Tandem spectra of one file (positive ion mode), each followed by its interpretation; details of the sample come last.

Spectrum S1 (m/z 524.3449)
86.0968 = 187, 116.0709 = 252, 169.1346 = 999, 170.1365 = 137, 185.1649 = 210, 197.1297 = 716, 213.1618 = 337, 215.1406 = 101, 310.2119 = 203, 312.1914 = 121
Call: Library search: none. Formula: undetermined. Fragments with one fitting formula: 116.0709 C5H10NO2+, 86.0968 C5H12N+. tR 2.6 min.

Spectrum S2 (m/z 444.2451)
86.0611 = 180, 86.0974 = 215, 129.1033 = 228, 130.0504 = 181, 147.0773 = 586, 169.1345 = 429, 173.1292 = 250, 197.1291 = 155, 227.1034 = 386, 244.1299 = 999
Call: Main product ions: 244.1299 C10H18N3O4+, 227.1034 C10H15N2O4+, 173.1292 C8H17N2O2+, 169.1345 C9H17N2O+, 147.0773 C5H11N2O3+, 86.0974 C5H12N+. C19H34N5O7+; most likely C19H33N5O7 as [M+H]+. No structure assigned. Confidence 0.88. tR 2.3 min.

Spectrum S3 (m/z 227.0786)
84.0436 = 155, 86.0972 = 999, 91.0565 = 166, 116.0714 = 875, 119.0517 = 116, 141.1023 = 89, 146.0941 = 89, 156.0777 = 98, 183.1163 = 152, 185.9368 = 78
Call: Ion formula C11H12N2NaO2+; adduct and structure open. Another ion of the same compound would help confirm this. tR 2.0 min.

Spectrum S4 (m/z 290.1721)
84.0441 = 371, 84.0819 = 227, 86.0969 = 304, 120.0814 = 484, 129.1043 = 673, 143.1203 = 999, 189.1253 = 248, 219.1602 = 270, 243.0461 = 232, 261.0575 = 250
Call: Ion formula C12H24N3O5+; adduct and structure open. A better scan would help confirm this. Some main peaks are unassigned, so the spectrum may be mixed. tR 2.0 min.

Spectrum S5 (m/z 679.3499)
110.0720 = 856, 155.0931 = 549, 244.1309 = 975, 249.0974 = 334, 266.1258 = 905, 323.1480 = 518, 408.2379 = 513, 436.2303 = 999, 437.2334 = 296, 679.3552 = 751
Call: Best ion formula, uncertain: C29H47N10O9+. A better scan would help confirm this. Confidence 0.75. tR 2.2 min.
Candidates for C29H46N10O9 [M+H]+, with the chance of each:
- CC(C)CC(NC(=O)CNC(=O)C(CCC(N)=O)NC(=O)C(N)Cc1cnc[nH]1)C(=O)N1CCCC1C(=O)NC(CCC(N)=O)C(=O)O, p=0.28
- CC(NC(=O)C(NC(=O)C(Cc1cnc[nH]1)NC(=O)C(N)CCC(N)=O)C(C)C)C(=O)N1CCCC1C(=O)NC(CCC(N)=O)C(=O)O (in silico), p=0.05
- none of these, p=0.67

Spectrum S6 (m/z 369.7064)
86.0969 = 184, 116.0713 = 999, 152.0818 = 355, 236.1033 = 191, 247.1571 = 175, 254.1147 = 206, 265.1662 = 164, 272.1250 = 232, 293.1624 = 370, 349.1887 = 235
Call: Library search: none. Formula: undetermined. Fragments with one fitting formula: 116.0713 C5H10NO2+, 86.0969 C5H12N+. tR 2.6 min.

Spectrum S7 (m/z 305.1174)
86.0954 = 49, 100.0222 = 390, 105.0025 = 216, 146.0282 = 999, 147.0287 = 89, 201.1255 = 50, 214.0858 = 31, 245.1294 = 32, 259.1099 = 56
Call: Best ion formula, uncertain: C12H21N2O5S+. A better scan would help confirm this. tR 2.8 min.

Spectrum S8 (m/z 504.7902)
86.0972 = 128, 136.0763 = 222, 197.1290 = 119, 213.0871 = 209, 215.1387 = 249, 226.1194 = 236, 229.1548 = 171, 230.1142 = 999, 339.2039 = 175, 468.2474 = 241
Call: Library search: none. Formula: undetermined. Fragments with one fitting formula: 136.0763 C8H10NO+, 86.0972 C5H12N+. tR 2.7 min.

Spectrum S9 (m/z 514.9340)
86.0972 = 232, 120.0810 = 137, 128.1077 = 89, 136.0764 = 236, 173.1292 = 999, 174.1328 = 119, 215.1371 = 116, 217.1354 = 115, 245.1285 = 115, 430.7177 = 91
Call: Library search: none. Formula: undetermined. Fragments with one fitting formula: 136.0764 C8H10NO+, 128.1077 C7H14NO+, 120.0810 C8H10N+, 86.0972 C5H12N+. tR 2.8 min.

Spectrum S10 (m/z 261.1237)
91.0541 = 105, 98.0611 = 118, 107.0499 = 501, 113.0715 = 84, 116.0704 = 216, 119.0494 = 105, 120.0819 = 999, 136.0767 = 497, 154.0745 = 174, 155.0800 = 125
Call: Ion formula C14H17N2O3+; adduct and structure open. tR 2.4 min.

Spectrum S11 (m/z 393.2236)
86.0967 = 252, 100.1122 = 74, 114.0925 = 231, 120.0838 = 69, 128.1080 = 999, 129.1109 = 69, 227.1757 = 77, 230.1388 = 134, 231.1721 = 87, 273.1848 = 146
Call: Best ion formula, uncertain: C17H33N2O8+. A better scan would help confirm this. tR 2.6 min.

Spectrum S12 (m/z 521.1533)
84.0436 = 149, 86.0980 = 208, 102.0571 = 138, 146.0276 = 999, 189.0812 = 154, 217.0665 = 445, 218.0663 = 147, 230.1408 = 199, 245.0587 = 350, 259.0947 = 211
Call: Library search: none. Formula: undetermined. Fragments with one fitting formula: 84.0436 C4H6NO+. tR 2.0 min.

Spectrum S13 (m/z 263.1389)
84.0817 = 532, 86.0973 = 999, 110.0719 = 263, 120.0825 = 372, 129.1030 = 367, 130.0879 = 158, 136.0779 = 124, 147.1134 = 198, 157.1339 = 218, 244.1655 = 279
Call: Best ion formula, uncertain: C14H19N2O3+. A better scan would help confirm this. Confidence 0.90. tR 2.3 min.

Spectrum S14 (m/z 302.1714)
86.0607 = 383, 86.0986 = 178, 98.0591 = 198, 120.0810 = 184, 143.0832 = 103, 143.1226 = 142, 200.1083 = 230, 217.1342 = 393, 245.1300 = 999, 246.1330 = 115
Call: Best ion formula, uncertain: C13H24N3O5+. Another ion of the same compound would help confirm this. Some main peaks are unassigned, so the spectrum may be mixed. tR 2.0 min.

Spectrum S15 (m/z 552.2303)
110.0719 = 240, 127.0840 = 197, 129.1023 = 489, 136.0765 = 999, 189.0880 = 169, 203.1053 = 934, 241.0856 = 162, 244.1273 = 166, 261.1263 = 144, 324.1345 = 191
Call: C24H34N5O10+; most likely C24H33N5O10 as [M+H]+. No structure assigned. A better scan would help confirm this. Confidence 0.91. tR 2.2 min.
Candidates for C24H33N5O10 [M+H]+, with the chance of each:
- CC(NC(=O)C(N)CC(=O)O)C(=O)NC(Cc1ccc(O)cc1)C(=O)N1CCCC1C(=O)NC(CO)C(=O)O, p=0.49
- none of these, p=0.51

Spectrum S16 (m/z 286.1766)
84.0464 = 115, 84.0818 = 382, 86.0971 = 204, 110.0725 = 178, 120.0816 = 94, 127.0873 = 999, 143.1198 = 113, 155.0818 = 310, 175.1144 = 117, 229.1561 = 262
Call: Assigned ions: 155.0818 C7H11N2O2+, 127.0873 C6H11N2O+, 120.0816 C8H10N+, 86.0971 C5H12N+. Best ion formula, uncertain: C13H24N3O4+. Confidence 0.55. tR 2.2 min.
Candidates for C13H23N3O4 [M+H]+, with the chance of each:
- Gly-Pro-Ile, CCC(C)C(NC(=O)C1CCCN1C(=O)CN)C(=O)O, p=0.08
- Gly-Pro-Leu, CC(C)CC(NC(=O)C1CCCN1C(=O)CN)C(=O)O, p=0.07
- none of these, p=0.85

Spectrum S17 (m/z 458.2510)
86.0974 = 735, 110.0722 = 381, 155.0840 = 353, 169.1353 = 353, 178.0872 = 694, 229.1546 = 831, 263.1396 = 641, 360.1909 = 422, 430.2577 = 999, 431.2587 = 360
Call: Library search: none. Formula: undetermined. Losses from the precursor: CO to 430.2577. tR 2.6 min.

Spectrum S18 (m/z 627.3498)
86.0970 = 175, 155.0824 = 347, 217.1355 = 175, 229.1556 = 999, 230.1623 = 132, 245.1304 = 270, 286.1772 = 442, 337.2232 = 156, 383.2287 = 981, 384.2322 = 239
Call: Tentatively Isoleucine, L-prolyl-phenylalanyl-prolylglycyl-prolyl-, CCC(C)C(NC(=O)C1CCCN1C(=O)CNC(=O)C1CCCN1C(=O)C(Cc1ccccc1)NC(=O)C1CCCN1)C(=O)O or a related isomer (C32H46N6O7, [M+H]+). Class: Polypeptides. Confidence 0.69. tR 2.7 min.
Candidates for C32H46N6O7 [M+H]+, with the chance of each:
- Isoleucine, L-prolyl-phenylalanyl-prolylglycyl-prolyl-, CCC(C)C(NC(=O)C1CCCN1C(=O)CNC(=O)C1CCCN1C(=O)C(Cc1ccccc1)NC(=O)C1CCCN1)C(=O)O, p=0.69
- CC(C)CC(NC(=O)C1CCCN1C(=O)CNC(=O)C1CCCN1C(=O)C(Cc1ccccc1)NC(=O)C1CCCN1)C(=O)O (in silico), p=0.03
- none of these, p=0.28

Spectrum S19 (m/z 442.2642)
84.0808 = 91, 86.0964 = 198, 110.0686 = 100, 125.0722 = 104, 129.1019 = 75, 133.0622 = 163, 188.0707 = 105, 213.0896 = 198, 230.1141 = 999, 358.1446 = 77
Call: Best ion formula, uncertain: C20H36N5O6+. A better scan would help confirm this. Confidence 0.75. tR 2.0 min.

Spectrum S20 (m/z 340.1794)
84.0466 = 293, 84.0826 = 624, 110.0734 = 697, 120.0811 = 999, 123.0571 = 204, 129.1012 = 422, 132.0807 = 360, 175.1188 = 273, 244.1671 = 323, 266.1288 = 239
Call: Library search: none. Formula: undetermined. Fragments with one fitting formula: 132.0807 C9H10N+, 120.0811 C8H10N+. tR 2.2 min.

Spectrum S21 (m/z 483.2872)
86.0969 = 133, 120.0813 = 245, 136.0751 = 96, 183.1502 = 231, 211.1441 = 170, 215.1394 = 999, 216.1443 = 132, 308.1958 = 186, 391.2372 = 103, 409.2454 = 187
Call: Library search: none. Formula: undetermined. Fragments with one fitting formula: 120.0813 C8H10N+, 86.0969 C5H12N+. tR 2.7 min.

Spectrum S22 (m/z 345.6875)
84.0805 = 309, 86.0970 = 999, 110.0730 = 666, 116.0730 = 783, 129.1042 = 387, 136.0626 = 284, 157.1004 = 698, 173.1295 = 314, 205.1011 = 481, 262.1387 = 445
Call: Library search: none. Formula: undetermined. Fragments with one fitting formula: 86.0970 C5H12N+, 84.0805 C5H10N+. tR 2.1 min.

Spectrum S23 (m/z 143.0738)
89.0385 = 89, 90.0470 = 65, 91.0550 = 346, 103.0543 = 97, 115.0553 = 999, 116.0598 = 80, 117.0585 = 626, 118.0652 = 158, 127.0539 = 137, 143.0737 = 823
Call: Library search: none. Formula: undetermined. Fragments with one fitting formula: 127.0539 C10H7+, 103.0543 C8H7+, 89.0385 C7H5+. tR 2.0 min.

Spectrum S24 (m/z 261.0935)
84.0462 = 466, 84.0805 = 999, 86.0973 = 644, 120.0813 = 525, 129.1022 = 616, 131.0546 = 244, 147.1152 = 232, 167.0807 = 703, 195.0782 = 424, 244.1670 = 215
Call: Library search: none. Formula: undetermined. tR 2.1 min.

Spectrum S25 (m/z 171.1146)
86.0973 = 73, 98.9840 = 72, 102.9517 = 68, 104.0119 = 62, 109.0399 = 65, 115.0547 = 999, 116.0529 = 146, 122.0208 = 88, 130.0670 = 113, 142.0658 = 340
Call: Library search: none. Formula: undetermined. Fragments with one fitting formula: 86.0973 C5H12N+. tR 2.1 min.

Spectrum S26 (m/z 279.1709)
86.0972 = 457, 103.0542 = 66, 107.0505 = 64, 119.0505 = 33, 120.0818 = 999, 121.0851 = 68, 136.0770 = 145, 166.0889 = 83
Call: Ion formula C15H23N2O3+; adduct and structure open. A better scan would help confirm this. tR 2.6 min.

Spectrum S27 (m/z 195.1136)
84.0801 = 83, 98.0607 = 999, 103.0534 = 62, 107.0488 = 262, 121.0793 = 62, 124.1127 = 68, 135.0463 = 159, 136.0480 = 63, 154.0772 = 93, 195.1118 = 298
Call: Ion formula C10H15N2O2+; adduct and structure open. A better scan would help confirm this. Confidence 0.95. tR 2.1 min.

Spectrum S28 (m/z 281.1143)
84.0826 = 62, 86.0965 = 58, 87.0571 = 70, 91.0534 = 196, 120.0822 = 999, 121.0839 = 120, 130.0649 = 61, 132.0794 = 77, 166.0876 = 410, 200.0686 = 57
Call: Ion formula C13H17N2O5+; adduct and structure open. A better scan would help confirm this. tR 2.1 min.

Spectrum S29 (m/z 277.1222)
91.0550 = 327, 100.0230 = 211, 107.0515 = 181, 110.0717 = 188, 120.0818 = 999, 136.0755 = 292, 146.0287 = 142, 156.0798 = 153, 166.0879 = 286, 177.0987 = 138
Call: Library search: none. Formula: undetermined. Fragments with one fitting formula: 156.0798 C11H10N+, 91.0550 C7H7+. tR 2.1 min.

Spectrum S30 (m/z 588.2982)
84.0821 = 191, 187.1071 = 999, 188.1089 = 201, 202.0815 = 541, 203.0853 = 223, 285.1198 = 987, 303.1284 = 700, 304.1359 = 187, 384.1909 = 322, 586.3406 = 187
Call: Best ion formula, uncertain: C24H42N7O10+. A better scan would help confirm this. Confidence 0.63. tR 2.1 min.

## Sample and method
Source given for the study: multiple bacteria species
MS platform: maXis
Preparation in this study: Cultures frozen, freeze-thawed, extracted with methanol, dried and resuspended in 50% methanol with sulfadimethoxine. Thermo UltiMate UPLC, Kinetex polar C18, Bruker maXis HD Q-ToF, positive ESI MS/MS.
Sample metadata: method: polar C18 reverse phase, positive ESI, maXis Q-ToF; time: 72 h anaerobic incubation; strain: Clostridium sp. HGF2; medium: reinforced clostridial medium with bile salts; material: bacterial culture; extract: methanol
Data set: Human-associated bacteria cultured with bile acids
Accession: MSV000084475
